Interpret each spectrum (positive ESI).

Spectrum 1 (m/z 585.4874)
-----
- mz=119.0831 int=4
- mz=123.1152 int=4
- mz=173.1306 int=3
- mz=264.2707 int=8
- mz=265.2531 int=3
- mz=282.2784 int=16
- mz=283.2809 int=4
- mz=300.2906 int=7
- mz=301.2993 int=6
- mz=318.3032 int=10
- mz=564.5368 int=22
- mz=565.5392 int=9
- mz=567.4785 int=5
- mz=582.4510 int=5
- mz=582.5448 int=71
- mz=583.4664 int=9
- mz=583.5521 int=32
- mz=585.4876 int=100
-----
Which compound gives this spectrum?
Ion formula probably C38H65O4+. This scan alone may not settle the call. Some main peaks are unassigned, so the spectrum may be mixed. tR 13.4 min.

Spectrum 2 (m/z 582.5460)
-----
- mz=123.1146 int=5
- mz=133.0949 int=3
- mz=139.1165 int=3
- mz=243.2193 int=5
- mz=264.2708 int=17
- mz=265.2567 int=10
- mz=282.2804 int=22 = C18H36NO+
- mz=283.2713 int=6
- mz=300.2909 int=27 = C18H38NO2+
- mz=301.2992 int=6
- mz=318.3031 int=8
- mz=369.3174 int=3
- mz=546.5247 int=4 = C36H68NO2+ loss of 2 H2O
- mz=561.4821 int=3
- mz=564.5325 int=37 = C36H70NO3+ loss of H2O
- mz=565.5375 int=10
- mz=567.4815 int=6
- mz=582.5462 int=100 = C36H72NO4+ precursor
-----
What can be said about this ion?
Ion formula C36H72NO4+; adduct and structure open. This scan alone may not settle the call. tR 13.4 min.

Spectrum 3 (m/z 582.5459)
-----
- mz=97.1013 int=5 = C7H13+
- mz=135.1182 int=8
- mz=247.2373 int=5
- mz=264.2718 int=7
- mz=265.2509 int=8 = C18H33O+
- mz=282.2768 int=29
- mz=283.2747 int=5
- mz=300.2910 int=29 = C18H38NO2+
- mz=301.2642 int=4
- mz=318.3037 int=11
- mz=319.3040 int=5
- mz=521.4496 int=4
- mz=539.4556 int=4
- mz=546.5179 int=7
- mz=564.5359 int=43 = C36H70NO3+ loss of H2O
- mz=565.5456 int=7
- mz=566.5436 int=4
- mz=582.5447 int=100 = C36H72NO4+ precursor
-----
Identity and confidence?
Ion formula C36H72NO4+; adduct and structure open. This scan alone may not settle the call. tR 13.4 min.

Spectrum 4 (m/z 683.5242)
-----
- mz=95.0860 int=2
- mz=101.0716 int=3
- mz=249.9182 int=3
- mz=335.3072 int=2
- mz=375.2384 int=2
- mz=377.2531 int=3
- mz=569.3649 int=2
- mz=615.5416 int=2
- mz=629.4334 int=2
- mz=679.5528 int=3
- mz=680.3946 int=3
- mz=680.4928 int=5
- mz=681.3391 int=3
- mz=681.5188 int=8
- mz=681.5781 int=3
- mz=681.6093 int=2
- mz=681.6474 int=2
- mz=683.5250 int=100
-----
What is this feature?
Ion formula probably C43H71O6+. This scan alone may not settle the call. tR 13.5 min.

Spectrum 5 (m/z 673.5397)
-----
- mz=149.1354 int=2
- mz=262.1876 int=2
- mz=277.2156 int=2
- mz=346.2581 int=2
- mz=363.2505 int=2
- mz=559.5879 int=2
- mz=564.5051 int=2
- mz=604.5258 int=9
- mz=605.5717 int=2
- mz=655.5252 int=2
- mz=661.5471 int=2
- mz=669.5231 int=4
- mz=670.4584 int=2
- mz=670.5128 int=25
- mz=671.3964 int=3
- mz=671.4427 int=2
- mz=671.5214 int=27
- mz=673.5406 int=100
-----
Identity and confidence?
Ion formula probably C42H73O6+. This scan alone may not settle the call. tR 13.5 min.

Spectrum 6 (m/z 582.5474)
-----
- mz=81.0707 int=6 = C6H9+
- mz=95.0849 int=8 = C7H11+
- mz=97.1007 int=9 = C7H13+
- mz=133.1022 int=6 = C10H13+
- mz=149.1360 int=8
- mz=264.2696 int=22 = C18H34N+
- mz=265.2543 int=7 = C18H33O+
- mz=265.2756 int=8
- mz=270.2788 int=7 = C17H36NO+
- mz=282.2795 int=29 = C18H36NO+
- mz=300.2917 int=18 = C18H38NO2+
- mz=301.2993 int=9
- mz=318.3005 int=11 = C18H40NO3+
- mz=546.5286 int=9 = C36H68NO2+ loss of 2 H2O
- mz=564.5316 int=53 = C36H70NO3+ loss of H2O
- mz=565.5396 int=15
- mz=566.5428 int=9
- mz=582.5469 int=100 = C36H72NO4+ precursor
-----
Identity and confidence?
C36H72NO4+; most likely C36H71NO4 as [M+H]+. No structure assigned. Likely class: Sphingolipids. tR 13.4 min.

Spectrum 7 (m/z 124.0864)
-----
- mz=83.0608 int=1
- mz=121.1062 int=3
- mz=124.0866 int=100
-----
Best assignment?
Ion formula C6H10N3+; adduct and structure open. This scan alone may not settle the call. tR 13.4 min.

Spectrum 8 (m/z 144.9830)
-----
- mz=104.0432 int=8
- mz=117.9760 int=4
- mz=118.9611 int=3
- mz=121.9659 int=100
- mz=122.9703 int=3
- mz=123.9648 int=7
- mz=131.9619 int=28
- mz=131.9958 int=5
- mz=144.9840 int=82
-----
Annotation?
Likely inorganic or metal-containing ion. tR 13.5 min.

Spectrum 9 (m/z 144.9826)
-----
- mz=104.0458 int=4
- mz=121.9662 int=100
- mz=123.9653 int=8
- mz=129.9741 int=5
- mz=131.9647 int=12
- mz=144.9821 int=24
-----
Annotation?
Likely inorganic or metal-containing ion. tR 13.4 min.

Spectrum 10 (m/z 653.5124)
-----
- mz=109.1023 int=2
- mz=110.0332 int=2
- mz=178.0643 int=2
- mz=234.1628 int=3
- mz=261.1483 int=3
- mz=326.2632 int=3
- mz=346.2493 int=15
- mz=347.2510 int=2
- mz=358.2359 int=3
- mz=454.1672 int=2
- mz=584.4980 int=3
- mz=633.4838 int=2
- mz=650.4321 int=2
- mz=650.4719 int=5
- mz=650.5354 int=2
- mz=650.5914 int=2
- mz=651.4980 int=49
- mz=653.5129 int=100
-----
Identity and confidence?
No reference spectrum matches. Candidate ion formulas, none certain: C37H69N2O7+ 0.18. tR 13.4 min.

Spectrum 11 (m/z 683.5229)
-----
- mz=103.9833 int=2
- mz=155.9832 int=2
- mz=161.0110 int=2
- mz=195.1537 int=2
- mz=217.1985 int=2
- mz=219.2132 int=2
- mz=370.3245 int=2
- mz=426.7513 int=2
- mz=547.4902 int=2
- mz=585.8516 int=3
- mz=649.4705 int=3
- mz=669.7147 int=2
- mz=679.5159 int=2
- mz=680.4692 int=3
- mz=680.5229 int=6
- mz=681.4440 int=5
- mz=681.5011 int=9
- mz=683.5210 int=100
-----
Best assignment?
Ion formula probably C43H71O6+. This scan alone may not settle the call. tR 13.5 min.

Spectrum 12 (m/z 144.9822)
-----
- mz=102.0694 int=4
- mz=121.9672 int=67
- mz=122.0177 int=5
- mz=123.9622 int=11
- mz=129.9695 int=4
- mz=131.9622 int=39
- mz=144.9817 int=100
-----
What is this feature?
Likely inorganic or metal-containing ion. tR 13.4 min.

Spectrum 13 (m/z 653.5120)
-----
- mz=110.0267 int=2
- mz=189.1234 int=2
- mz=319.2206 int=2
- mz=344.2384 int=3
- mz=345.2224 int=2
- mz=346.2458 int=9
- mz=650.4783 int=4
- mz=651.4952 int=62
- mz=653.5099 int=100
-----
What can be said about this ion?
Ion formula probably C40H70NaO5+. Another ion of the same compound would help confirm this. tR 13.5 min.

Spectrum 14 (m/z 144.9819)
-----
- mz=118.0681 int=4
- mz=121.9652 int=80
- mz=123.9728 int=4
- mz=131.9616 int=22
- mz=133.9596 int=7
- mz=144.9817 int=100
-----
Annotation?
Likely inorganic or metal-containing ion. tR 13.5 min.

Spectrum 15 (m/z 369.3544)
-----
- mz=81.0701 int=10 = C6H9+
- mz=83.0846 int=6 = C6H11+
- mz=109.1011 int=19 = C8H13+
- mz=123.1165 int=16 = C9H15+
- mz=133.1028 int=6
- mz=145.1040 int=9
- mz=147.1172 int=30 = C11H15+
- mz=161.1334 int=10 = C12H17+
- mz=175.1472 int=16 = C13H19+
- mz=176.1547 int=6 = C13H20+•
- mz=189.1650 int=7 = C14H21+
- mz=203.1814 int=12
- mz=215.1789 int=15 = C16H23+
- mz=247.2413 int=6 = C18H31+
- mz=257.2291 int=8
- mz=259.2582 int=6
- mz=313.2817 int=5
- mz=369.3543 int=100 = C27H45+ precursor
-----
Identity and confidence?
Likely Cholesterol, CC(C)CCCC(C)C1CCC2C3CC=C4CC(O)CCC4(C)C3CCC12C or a close isomer (C27H46O, [M+H-H2O]+). tR 13.4 min.
Structure candidates, most likely first: Cholesterol, CC(C)CCCC(C)C1CCC2C3CC=C4CC(O)CCC4(C)C3CCC12C as [M+H-H2O]+: 0.15 | CC(C)CCCC(C)C1CC2C3CC=C4CC(O)CCC4(C)C3CCC2(C)C1 as [M+H-H2O]+: 0.11 | CCCCCCC(C)C1CCC2C3CC=C4CC(O)CCC4(C)C3CCC12C as [M+H-H2O]+: 0.07 | CC(CCC(C)(C)C)C1CCC2C3CC=C4CC(O)CCC4(C)C3CCC12C as [M+H-H2O]+: 0.04 | 5-beta-cholestan-3-beta,6-beta-diol, CC(C)CCCC(C)C1CCC2C3CC(O)C4CC(O)CCC4(C)C3CCC12C as [M+H-2H2O]+: 0.03 | not listed: 0.60

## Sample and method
Source: Mus musculus
Acquired on: maXis
This injection: treatment: high-fat diet; time: 11 months; antibiotics: none; extract: ethanol-water (9:1); material: feces; method: reverse phase C18, ESI positive, maXis Impact HD; genotype: Iga knockout; strain: C57Bl/6; health: obese no IgA
Study: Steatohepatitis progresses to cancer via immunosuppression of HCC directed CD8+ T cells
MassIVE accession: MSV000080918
